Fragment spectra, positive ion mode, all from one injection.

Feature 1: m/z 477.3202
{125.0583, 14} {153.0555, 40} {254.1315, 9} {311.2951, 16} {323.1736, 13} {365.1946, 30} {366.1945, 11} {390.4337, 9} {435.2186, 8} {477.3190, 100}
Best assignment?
Best ion formula, uncertain: C28H45O6+. It comes off at 9.7 min.

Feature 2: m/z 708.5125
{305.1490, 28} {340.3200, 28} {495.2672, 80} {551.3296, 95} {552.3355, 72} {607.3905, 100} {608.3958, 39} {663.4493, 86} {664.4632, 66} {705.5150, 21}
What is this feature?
Neutral losses: C2H7N to 663.4493. No confident formula. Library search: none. It comes off at 9.3 min.

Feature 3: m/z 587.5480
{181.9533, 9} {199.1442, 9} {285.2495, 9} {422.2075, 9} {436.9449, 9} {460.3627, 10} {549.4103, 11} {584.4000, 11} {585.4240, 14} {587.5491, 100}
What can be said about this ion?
Best ion formula, uncertain: C36H72N2NaO2+. This ion alone may not settle the call. It comes off at 10.4 min.

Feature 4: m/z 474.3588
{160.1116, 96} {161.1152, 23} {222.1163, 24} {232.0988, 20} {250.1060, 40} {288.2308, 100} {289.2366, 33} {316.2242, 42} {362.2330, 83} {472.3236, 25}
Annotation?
Best ion formula, uncertain: C29H48NO4+. Class: Piperidines. It comes off at 10.4 min.
Peak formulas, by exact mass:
- m/z 362.2330 C21H32NO4+ (C8H16 lost)
- m/z 316.2242 C20H30NO2+ (C9H18O2 lost)
- m/z 288.2308 C19H30NO+ (C10H18O3 lost)
- m/z 250.1060 C13H16NO4+
- m/z 160.1116 C11H14N+

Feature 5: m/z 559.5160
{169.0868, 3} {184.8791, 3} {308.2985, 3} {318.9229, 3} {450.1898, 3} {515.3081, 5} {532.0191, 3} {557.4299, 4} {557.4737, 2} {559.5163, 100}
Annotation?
Best ion formula, uncertain: C34H68N2NaO2+. This ion alone may not settle the call. It comes off at 10.6 min.

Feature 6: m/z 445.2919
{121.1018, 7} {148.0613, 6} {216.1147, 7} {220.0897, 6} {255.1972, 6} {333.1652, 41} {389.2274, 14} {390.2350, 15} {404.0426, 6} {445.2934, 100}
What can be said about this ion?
Best ion formula, uncertain: C25H42NaO5+. This ion alone may not settle the call. It comes off at 9.0 min.
Peak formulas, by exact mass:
- m/z 445.2934 C25H42NaO5+ (precursor)
- m/z 389.2274 C21H34NaO5+ (C4H8 lost)
- m/z 333.1652 C17H26NaO5+ (C8H16 lost)
- m/z 121.1018 C9H13+

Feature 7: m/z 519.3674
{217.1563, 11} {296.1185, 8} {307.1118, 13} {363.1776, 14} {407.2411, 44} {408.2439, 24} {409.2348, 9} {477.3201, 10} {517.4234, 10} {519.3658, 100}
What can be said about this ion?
Neutral losses: C3H6 to 477.3201. No confident formula. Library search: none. It comes off at 10.5 min.

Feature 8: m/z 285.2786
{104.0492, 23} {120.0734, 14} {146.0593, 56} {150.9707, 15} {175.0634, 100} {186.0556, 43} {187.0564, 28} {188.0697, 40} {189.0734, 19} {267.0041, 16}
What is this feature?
Best ion formula, uncertain: C18H37O2+. Some main peaks are unassigned, so the spectrum may be mixed. It comes off at 9.7 min.

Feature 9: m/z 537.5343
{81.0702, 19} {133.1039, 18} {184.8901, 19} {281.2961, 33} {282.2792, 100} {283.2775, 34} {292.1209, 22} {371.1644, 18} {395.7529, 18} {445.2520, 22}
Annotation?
Best ion formula, uncertain: C34H69N2O2+. Some main peaks are unassigned, so the spectrum may be mixed. It comes off at 11.1 min.

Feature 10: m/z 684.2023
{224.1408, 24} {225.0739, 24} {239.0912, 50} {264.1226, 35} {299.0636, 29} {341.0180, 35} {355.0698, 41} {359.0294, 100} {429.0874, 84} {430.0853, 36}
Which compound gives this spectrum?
Likely siloxane background ion. This scan alone may not settle the call. It comes off at 11.5 min.

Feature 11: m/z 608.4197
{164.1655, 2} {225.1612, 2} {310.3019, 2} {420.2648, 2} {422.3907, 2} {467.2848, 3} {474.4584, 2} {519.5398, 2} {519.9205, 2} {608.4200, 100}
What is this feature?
Best ion formula, uncertain: C36H60NNaO3P+. This ion alone may not settle the call. It comes off at 11.8 min.

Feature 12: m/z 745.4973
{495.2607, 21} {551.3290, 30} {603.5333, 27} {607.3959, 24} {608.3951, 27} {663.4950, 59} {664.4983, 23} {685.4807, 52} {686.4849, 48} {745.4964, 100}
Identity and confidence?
Best ion formula, uncertain: C38H75NaO10P+. It comes off at 9.6 min.
Peak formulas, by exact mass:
- m/z 745.4964 C38H75NaO10P+ (precursor)
- m/z 603.5333 C37H72NaO4+ (CH3O6P lost)

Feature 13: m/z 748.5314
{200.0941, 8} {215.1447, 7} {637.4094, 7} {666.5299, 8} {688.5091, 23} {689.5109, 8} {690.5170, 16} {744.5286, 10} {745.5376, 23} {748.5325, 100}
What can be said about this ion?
Neutral losses: C2H4O2 to 688.5091. No confident formula. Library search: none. It comes off at 11.5 min.

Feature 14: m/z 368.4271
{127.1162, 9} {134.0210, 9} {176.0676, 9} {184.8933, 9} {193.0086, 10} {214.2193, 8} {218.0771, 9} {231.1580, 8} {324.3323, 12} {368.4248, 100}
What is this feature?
Best ion formula, uncertain: C25H54N+. This scan alone may not settle the call. It comes off at 10.5 min.

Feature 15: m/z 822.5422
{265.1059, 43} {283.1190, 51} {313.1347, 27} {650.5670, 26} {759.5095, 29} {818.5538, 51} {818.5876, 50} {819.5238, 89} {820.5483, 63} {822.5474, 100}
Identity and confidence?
No confident formula. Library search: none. It comes off at 10.9 min.

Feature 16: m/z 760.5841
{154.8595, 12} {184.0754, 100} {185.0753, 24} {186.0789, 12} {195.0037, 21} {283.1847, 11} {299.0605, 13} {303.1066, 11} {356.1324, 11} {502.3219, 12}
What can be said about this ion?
Likely the lipid PC 34:1 (C42H82NO8P, [M+H]+). It comes off at 8.7 min.
Peak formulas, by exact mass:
- m/z 195.0037 C5H8O6P+
- m/z 184.0754 C12H10NO+

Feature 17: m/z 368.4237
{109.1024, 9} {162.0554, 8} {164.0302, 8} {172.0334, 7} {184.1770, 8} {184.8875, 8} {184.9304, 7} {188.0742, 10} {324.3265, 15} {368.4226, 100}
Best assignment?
Best ion formula, uncertain: C25H54N+. This scan alone may not settle the call. It comes off at 11.5 min.

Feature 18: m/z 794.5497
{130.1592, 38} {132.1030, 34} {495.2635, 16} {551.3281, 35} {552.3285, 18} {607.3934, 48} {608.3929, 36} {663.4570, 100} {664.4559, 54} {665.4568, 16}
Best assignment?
Fragments with one fitting formula: 130.1592 C8H20N+. No confident formula. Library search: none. It comes off at 9.7 min.

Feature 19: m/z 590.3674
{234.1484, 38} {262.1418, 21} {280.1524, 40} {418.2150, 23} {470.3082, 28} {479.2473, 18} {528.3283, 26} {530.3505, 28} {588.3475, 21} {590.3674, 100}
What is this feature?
No confident formula. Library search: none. It comes off at 8.8 min.

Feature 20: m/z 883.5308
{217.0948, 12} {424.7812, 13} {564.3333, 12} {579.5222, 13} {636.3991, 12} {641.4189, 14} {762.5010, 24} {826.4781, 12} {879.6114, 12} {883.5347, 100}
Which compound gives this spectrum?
Best ion formula, uncertain: C45H81NaO13P+. This ion alone may not settle the call. It comes off at 9.5 min.
Peak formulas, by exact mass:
- m/z 883.5347 C45H81NaO13P+ (precursor)
- m/z 217.0948 C8H19NaO3P+

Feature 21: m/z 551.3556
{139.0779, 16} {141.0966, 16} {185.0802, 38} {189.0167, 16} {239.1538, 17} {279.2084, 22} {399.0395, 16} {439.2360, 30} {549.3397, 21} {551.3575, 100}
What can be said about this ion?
Best ion formula, uncertain: C29H52NaO8+. This scan alone may not settle the call. It comes off at 9.4 min.

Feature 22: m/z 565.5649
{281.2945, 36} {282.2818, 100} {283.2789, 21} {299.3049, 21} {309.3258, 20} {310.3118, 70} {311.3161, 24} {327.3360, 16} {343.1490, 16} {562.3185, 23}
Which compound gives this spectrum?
Best ion formula, uncertain: C36H73N2O2+. It comes off at 10.8 min.

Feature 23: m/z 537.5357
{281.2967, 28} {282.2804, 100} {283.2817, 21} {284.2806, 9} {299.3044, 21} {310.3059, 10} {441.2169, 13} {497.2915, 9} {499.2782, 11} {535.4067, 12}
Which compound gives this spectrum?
Best ion formula, uncertain: C34H69N2O2+. It comes off at 10.5 min.
Ranked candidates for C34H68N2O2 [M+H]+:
- N-[2-(hexadecanoylamino)ethyl]hexadecanamide, CCCCCCCCCCCCCCCC(=O)NCCNC(=O)CCCCCCCCCCCCCCC, p=29%
- something else, p=71%
Peak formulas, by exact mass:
- m/z 299.3044 C18H39N2O+
- m/z 282.2804 C18H36NO+

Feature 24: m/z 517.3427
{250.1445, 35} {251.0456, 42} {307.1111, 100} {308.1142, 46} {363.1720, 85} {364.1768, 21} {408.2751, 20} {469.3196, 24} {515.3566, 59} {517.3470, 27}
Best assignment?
Ion formula C31H50O4P+; adduct and structure open. This scan alone may not settle the call. It comes off at 10.4 min.

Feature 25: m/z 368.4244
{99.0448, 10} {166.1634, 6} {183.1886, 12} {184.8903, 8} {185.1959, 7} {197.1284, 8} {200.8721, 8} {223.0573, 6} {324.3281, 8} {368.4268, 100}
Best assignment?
Best ion formula, uncertain: C25H54N+. This scan alone may not settle the call. It comes off at 9.9 min.

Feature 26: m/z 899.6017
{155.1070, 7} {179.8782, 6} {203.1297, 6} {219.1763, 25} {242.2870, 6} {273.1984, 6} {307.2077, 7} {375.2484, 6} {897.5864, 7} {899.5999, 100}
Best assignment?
Best ion formula, uncertain: C56H83O9+. This ion alone may not settle the call. It comes off at 10.1 min.

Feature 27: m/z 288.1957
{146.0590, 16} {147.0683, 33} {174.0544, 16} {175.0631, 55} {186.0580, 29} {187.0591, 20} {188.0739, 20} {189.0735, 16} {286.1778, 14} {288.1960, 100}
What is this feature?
Ion formula C18H26NO2+; adduct and structure open. It comes off at 9.2 min.

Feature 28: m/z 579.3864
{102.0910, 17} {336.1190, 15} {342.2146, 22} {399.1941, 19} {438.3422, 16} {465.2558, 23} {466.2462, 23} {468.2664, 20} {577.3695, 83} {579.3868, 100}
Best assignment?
No confident formula. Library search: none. It comes off at 9.5 min.

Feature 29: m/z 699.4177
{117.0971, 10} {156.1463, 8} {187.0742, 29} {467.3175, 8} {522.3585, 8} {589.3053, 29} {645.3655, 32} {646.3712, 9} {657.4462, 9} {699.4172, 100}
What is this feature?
No confident formula. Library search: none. It comes off at 11.1 min.

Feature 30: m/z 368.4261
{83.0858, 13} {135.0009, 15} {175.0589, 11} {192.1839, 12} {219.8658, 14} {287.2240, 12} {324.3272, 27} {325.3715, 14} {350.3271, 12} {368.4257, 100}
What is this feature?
Best ion formula, uncertain: C25H54N+. This scan alone may not settle the call. It comes off at 9.1 min.

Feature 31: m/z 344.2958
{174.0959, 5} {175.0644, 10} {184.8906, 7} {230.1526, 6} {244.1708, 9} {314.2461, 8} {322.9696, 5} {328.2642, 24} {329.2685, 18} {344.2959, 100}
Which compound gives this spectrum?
Best ion formula, uncertain: C23H38NO+. This scan alone may not settle the call. It comes off at 10.3 min.

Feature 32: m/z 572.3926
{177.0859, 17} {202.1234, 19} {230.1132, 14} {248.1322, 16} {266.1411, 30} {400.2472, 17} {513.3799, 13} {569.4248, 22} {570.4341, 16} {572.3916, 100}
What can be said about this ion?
No confident formula. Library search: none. It comes off at 9.9 min.

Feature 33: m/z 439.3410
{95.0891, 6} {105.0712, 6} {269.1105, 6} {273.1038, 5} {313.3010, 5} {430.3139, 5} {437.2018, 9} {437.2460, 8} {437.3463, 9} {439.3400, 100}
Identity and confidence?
Best ion formula, uncertain: C24H48NaO5+. This ion alone may not settle the call. It comes off at 9.7 min.

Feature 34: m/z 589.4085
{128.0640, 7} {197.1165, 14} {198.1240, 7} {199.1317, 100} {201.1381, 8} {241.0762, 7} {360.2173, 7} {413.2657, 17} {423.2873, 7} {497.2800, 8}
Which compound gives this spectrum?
No confident formula. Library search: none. It comes off at 9.9 min.

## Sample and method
Species named by the depositors: Homo sapiens
Acquired on: maXis
Preparation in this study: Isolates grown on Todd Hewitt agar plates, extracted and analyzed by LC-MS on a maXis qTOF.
Medium: Todd Hewitt agar
Material: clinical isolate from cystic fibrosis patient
Project: CF Strains Todd Hewitt Agar
MassIVE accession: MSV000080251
